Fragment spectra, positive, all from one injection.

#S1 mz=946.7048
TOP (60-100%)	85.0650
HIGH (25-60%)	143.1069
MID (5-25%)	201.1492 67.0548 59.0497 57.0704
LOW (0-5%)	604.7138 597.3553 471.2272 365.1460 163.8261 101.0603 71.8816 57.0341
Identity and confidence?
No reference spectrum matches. No formula scored well. Small ions: 67.0548 C5H7+, 59.0497 C3H7O+, 57.0704 C4H9+. RT = 10.3 min

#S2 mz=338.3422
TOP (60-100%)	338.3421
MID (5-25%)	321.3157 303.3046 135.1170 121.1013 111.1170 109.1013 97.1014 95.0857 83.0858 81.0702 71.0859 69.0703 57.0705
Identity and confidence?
Fragments: 321.3157 C22H41O+, 303.3046 C22H39+, 97.1014 C7H13+, 83.0858 C6H11+, 69.0703 C5H9+, 57.0705 C4H9+. C22H44NO+; most likely C22H43NO as [M+H]+. No structure assigned. Class: Fatty Acyls. RT = 10.5 min

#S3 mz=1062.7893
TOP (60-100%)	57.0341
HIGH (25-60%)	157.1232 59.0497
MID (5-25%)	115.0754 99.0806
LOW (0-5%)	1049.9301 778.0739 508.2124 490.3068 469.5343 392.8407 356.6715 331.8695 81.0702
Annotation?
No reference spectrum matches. No formula scored well. Small ions: 59.0497 C3H7O+, 57.0341 C3H5O+. RT = 10.5 min

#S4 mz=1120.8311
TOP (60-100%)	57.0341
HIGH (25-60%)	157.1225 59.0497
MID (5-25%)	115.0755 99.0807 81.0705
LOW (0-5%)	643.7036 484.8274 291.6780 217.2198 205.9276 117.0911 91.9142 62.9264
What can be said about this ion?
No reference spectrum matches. No formula scored well. Small ions: 81.0705 C6H9+, 59.0497 C3H7O+, 57.0341 C3H5O+. RT = 10.6 min

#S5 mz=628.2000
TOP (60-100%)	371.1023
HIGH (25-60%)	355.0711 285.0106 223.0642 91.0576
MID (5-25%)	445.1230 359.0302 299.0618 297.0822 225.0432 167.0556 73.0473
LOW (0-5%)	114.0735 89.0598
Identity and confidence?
Reads as siloxane background ion. RT = 10.6 min

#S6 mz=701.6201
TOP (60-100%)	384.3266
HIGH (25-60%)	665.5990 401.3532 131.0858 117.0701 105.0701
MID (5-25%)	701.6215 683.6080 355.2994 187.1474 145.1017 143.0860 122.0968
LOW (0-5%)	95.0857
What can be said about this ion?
Fragments: 384.3266 C26H42NO+, 105.0701 C8H9+. Tentatively CCCCCCC(O)CCCCCCCCCCC(=O)NCc1cccc(CNC(=O)CCCCCCCCCCC(O)CCCCCC)c1 or a related isomer (C44H80N2O4, [M+H]+). Class: Fatty Acyls. RT = 10.8 min.
Candidates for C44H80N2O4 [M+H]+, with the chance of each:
CCCCCCC(O)CCCCCCCCCCC(=O)NCc1cccc(CNC(=O)CCCCCCCCCCC(O)CCCCCC)c1 0.52
none of these 0.48

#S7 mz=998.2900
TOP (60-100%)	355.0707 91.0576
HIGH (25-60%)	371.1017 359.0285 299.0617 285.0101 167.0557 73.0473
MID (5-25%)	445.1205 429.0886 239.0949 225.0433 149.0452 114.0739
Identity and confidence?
Reads as siloxane background ion. RT = 10.8 min

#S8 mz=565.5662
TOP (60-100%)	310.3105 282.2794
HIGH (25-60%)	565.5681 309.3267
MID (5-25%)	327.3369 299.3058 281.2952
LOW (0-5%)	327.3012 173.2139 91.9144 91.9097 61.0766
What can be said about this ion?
Main product ions: 327.3369 C20H43N2O+, 310.3105 C20H40NO+, 309.3267 C20H41N2+, 299.3058 C18H39N2O+, 282.2794 C18H36NO+, 281.2952 C18H37N2+. [M+H]+ of C36H72N2O2; probably N-[2-(hexadecanoylamino)ethyl]octadecanamide, CCCCCCCCCCCCCCCCCC(=O)NCCNC(=O)CCCCCCCCCCCCCCC or a near isomer. Class: Fatty Acyls. RT = 10.9 min.
Candidates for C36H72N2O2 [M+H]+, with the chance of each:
N-[2-(hexadecanoylamino)ethyl]octadecanamide, CCCCCCCCCCCCCCCCCC(=O)NCCNC(=O)CCCCCCCCCCCCCCC 0.73
none of these 0.27

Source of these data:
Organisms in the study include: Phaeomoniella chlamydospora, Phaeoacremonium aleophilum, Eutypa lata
Instrument: Q Exactive
Sample: material: fungal culture extract
Study: Fungal Siderophores
